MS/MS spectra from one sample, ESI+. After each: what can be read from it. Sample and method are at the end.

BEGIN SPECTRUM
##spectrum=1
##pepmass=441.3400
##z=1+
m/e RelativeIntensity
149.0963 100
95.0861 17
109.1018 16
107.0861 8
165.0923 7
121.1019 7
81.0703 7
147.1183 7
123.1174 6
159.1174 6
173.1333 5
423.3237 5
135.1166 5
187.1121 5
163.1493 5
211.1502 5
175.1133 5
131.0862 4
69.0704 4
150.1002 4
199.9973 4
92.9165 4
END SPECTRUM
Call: Fragments with one fitting formula: 159.1174 C12H15+, 149.0963 C10H13O+, 123.1174 C9H15+, 121.1019 C9H13+, 109.1018 C8H13+, 107.0861 C8H11+, 95.0861 C7H11+, 81.0703 C6H9+. No formula scored well. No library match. It comes off at 5.5 min.

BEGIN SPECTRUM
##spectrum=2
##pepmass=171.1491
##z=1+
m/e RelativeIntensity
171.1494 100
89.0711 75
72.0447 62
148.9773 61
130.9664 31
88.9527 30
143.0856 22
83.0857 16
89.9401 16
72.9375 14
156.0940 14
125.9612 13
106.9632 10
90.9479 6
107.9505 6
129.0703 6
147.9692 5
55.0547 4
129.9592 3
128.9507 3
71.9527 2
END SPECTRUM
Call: Ion formula C9H19N2O+; adduct and structure open. It comes off at 5.5 min.

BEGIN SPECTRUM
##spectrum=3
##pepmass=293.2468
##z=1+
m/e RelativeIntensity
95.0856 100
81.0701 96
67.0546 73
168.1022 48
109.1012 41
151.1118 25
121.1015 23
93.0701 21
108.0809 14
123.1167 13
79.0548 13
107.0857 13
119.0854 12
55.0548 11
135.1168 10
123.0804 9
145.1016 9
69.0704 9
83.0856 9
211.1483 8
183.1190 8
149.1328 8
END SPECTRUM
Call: Tentatively the lipid FA 18:3 methyl ester (C19H32O2, [M+H]+). It comes off at 5.5 min.
Fragment ions: m/z 55.0548 C4H7+; m/z 67.0546 C5H7+; m/z 69.0704 C5H9+; m/z 79.0548 C6H7+; m/z 81.0701 C6H9+; m/z 83.0856 C6H11+; m/z 93.0701 C7H9+; m/z 95.0856 C7H11+; m/z 107.0857 C8H11+; m/z 109.1012 C8H13+; m/z 119.0854 C9H11+; m/z 121.1015 C9H13+; m/z 123.0804 C8H11O+; m/z 123.1167 C9H15+; m/z 135.1168 C10H15+; m/z 145.1016 C11H13+; m/z 149.1328 C11H17+; m/z 151.1118 C10H15O+

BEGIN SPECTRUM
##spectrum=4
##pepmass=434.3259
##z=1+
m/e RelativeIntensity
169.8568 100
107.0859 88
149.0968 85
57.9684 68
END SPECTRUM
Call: Best ion formula, uncertain: C26H44NO4+. It comes off at 5.5 min.
Ranked candidates for C26H40O4 [M+NH4]+: C=C1CCC2C(C)(CCC(OCCCCC)C2(C)C(=O)OC)C1CCc1ccoc1 6%; CCCCCCC(C)(C)c1ccc(C2CC(C(=O)O)=CCC2CCCCO)c(O)c1 4%; none of these 90%
Fragment ions: m/z 107.0859 C8H11+; m/z 149.0968 C10H13O+

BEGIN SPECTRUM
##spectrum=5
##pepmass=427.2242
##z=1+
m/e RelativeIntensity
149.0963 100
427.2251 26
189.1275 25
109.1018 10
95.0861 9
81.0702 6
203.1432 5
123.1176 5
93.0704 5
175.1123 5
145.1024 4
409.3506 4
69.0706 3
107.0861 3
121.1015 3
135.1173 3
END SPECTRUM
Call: Best ion formula, uncertain: C24H36KO4+. This ion alone may not settle the call. It comes off at 5.5 min.
Fragment ions: m/z 81.0702 C6H9+; m/z 93.0704 C7H9+; m/z 95.0861 C7H11+; m/z 109.1018 C8H13+; m/z 123.1176 C9H15+; m/z 149.0963 C10H13O+; m/z 175.1123 C12H15O+; m/z 189.1275 C13H17O+; m/z 203.1432 C14H19O+; m/z 427.2251 precursor

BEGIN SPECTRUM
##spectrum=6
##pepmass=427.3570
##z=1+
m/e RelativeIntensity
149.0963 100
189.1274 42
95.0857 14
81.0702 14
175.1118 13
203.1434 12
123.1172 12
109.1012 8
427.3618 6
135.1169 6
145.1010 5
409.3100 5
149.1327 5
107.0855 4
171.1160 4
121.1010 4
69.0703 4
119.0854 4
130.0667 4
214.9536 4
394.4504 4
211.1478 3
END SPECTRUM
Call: C29H47O2+; most likely C29H46O2 as [M+H]+. No structure assigned. It comes off at 5.6 min.
Ranked candidates for C29H46O2 [M+H]+: CC(C)=CCCC(C)=CCCC(C)CCCC1(C)CCc2c(C)c(O)c(C)c(C)c2O1 14%; CC(=CCCC1(C)CCc2c(C)cc(C)c(C)c2O1)CCC=C(C)CCCC(C)CO (in silico) 9%; none of these 77%
Fragment ions: m/z 69.0703 C5H9+; m/z 81.0702 C6H9+; m/z 95.0857 C7H11+; m/z 107.0855 C8H11+; m/z 109.1012 C8H13+; m/z 119.0854 C9H11+; m/z 121.1010 C9H13+; m/z 123.1172 C9H15+; m/z 135.1169 C10H15+; m/z 145.1010 C11H13+; m/z 149.0963 C10H13O+; m/z 149.1327 C11H17+; m/z 171.1160 C13H15+; m/z 175.1118 C12H15O+; m/z 189.1274 C13H17O+; m/z 203.1434 C14H19O+; m/z 427.3618 precursor

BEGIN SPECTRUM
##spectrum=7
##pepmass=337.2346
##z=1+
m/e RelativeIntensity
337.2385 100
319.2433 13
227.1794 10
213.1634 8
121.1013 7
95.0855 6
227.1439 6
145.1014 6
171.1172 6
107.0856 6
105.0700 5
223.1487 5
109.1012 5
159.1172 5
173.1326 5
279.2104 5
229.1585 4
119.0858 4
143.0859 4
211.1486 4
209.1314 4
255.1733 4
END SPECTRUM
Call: Best ion formula, uncertain: C20H33O4+. It comes off at 5.6 min.
Fragment ions: m/z 95.0855 C7H11+; m/z 105.0700 C8H9+; m/z 107.0856 C8H11+; m/z 109.1012 C8H13+; m/z 119.0858 C9H11+; m/z 121.1013 C9H13+; m/z 143.0859 C11H11+; m/z 145.1014 C11H13+; m/z 159.1172 C12H15+; m/z 171.1172 C13H15+; m/z 173.1326 C13H17+; m/z 223.1487 C17H19+; m/z 227.1794 C17H23+; m/z 337.2385 precursor

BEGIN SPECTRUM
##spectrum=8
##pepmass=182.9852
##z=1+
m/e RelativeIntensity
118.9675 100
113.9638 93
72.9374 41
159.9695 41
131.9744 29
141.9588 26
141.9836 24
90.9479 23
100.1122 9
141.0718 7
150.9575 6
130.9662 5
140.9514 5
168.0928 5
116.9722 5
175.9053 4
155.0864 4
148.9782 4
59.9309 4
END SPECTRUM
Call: Reads as inorganic or metal-containing ion. It comes off at 5.6 min.

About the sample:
Organism: Rattus norvegicus
Mass spectrometer: Q Exactive
Study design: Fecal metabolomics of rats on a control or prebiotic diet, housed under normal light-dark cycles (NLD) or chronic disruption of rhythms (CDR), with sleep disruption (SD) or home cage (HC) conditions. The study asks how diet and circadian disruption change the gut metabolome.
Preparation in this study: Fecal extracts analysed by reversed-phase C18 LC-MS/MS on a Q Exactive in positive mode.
Setting: chronic disruption of rhythms
Material: feces
Treatment: prebiotic diet
Study: ONR Primary - Rat - fecal
Keywords: ONR, Stool, metabolomics, sleep, GNPS
